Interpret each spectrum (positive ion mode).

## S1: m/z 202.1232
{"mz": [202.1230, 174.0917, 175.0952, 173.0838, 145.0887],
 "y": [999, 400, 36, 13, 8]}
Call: [M+H]+ of C13H15NO; best candidate, uncertain: 6-ethoxy-2,4-dimethylquinoline, CCOc1ccc2nc(C)cc(C)c2c1. RT 5.2 min.
Chance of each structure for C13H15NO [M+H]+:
  6-ethoxy-2,4-dimethylquinoline, CCOc1ccc2nc(C)cc(C)c2c1: 0.67
  something else: 0.33

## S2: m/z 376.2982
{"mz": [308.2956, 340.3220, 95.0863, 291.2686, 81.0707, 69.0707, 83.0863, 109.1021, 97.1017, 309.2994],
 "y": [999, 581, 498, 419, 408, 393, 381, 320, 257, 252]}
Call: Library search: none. No confident formula. Losses from the precursor: HCl to 340.3220. Low-mass fragments fit 109.1021 C8H13+, 95.0863 C7H11+, 83.0863 C6H11+, 81.0707 C6H9+, 69.0707 C5H9+. RT 5.1 min.

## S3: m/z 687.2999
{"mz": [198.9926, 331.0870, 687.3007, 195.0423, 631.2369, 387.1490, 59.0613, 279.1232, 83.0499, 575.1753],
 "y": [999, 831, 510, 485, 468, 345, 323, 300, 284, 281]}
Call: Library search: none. No confident formula. Losses from the precursor: C4H8 to 631.2369. Low-mass fragments fit 59.0613 C2H7N2+. RT 5.2 min.

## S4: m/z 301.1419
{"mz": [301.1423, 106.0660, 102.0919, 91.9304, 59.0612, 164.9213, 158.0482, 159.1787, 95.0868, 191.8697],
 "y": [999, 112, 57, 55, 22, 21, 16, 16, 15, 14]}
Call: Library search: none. No confident formula. Low-mass fragments fit 106.0660 C7H8N+, 95.0868 C7H11+, 59.0612 C2H7N2+. RT 5.2 min.

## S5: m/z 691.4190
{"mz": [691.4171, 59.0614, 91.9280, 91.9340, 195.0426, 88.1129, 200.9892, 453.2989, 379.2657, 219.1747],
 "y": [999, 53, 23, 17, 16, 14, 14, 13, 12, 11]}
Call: Tentative composition C40H60NaO8+. A better scan would help confirm this. RT 5.2 min.

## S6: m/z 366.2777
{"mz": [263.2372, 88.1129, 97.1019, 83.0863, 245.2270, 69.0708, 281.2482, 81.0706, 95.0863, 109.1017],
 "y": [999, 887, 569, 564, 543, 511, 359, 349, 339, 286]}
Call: Composition C19H41ClNO3+; not identified further. This ion alone may not settle the call. RT 5.2 min.

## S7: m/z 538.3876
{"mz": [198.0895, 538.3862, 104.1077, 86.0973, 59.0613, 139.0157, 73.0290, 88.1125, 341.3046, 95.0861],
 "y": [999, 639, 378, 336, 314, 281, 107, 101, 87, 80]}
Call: Fragment formulas: 198.0895 C6H17NO4P+, 104.1077 C5H14NO+. C27H57NO7P+; most likely C27H56NO7P as [M+H]+. No structure assigned. RT 5.1 min.
Chance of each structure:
  CCCCCCCCCCCCCCCCOCC(COP(=O)(OC)OCC[N+](C)(C)C)OC(C)=O as [M]+: 0.12
  CCCCCCCCCCCCCCCCCC(=O)OCC(O)COP(=O)([O-])OCCC[N+](C)(C)C as [M+H]+: 0.05
  CCCCCCCCCCCCCCCCCC(=O)OCC(COP(=O)(O)OCC[N+](C)(C)C)OC as [M+H]+: 0.03
  something else: 0.80

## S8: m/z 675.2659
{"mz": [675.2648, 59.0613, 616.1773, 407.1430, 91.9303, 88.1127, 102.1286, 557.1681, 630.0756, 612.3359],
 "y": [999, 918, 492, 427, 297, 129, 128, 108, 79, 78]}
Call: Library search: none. No confident formula. Low-mass fragments fit 102.1286 C6H16N+, 88.1127 C5H14N+, 59.0613 C2H7N2+. RT 5.2 min.

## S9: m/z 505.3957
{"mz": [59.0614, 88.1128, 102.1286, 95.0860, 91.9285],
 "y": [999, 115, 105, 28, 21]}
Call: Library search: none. No confident formula. Low-mass fragments fit 102.1286 C6H16N+, 88.1128 C5H14N+, 59.0614 C2H7N2+. RT 5.2 min.

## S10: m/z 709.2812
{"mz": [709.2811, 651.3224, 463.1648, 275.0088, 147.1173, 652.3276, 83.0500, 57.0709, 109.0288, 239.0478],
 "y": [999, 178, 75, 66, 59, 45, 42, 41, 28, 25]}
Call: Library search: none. No confident formula. Low-mass fragments fit 147.1173 C11H15+, 57.0709 C4H9+. RT 5.2 min.

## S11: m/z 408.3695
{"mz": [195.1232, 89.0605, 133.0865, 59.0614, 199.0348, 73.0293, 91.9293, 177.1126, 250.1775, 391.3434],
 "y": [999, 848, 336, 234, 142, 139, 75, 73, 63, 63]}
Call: [M+NH4]+ of C22H46O5; a weak lead is 2-[2-[2-(2-tetradecoxyethoxy)ethoxy]ethoxy]ethanol, CCCCCCCCCCCCCCOCCOCCOCCOCCO or something close to it. Likely class: Organooxygen compounds. RT 5.1 min.
Chance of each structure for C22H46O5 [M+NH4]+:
  2-[2-[2-(2-tetradecoxyethoxy)ethoxy]ethoxy]ethanol, CCCCCCCCCCCCCCOCCOCCOCCOCCO: 0.60
  something else: 0.40

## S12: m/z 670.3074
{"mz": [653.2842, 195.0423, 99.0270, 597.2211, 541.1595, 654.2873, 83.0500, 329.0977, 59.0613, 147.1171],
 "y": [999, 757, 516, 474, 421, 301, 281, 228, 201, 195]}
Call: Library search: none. Ranked ion formulas (unconfirmed): C37H44N5O5S+, score 0.24. Losses from the precursor: NH3 to 653.2842. Low-mass fragments fit 59.0613 C2H7N2+. RT 5.2 min.

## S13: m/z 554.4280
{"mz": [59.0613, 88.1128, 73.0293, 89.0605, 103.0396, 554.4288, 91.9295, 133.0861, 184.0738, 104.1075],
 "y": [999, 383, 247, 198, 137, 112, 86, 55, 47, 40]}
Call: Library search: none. No confident formula. Low-mass fragments fit 103.0396 C4H7O3+, 89.0605 C4H9O2+, 88.1128 C5H14N+, 73.0293 C3H5O2+, 59.0613 C2H7N2+. RT 5.1 min.

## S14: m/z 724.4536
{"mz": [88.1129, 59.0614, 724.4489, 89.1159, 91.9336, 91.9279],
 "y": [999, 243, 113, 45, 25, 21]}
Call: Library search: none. No confident formula. Low-mass fragments fit 88.1129 C5H14N+, 59.0614 C2H7N2+. RT 5.1 min.

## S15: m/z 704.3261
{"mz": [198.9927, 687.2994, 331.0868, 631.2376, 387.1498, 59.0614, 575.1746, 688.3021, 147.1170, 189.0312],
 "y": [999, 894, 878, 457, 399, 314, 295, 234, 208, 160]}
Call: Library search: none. Ranked ion formulas (unconfirmed): C28H54N3O15S+, score 0.09. Losses from the precursor: NH3 to 687.2994. Low-mass fragments fit 59.0614 C2H7N2+. RT 5.2 min.

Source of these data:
Organism or sample type: Homo sapiens
MS platform: Q-Exactive
Preparation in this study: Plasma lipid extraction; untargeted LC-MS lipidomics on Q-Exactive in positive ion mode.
Material: plasma
Method: positive mode LC-MS, Q-Exactive
Clinical group: early-stage lung cancer
Project: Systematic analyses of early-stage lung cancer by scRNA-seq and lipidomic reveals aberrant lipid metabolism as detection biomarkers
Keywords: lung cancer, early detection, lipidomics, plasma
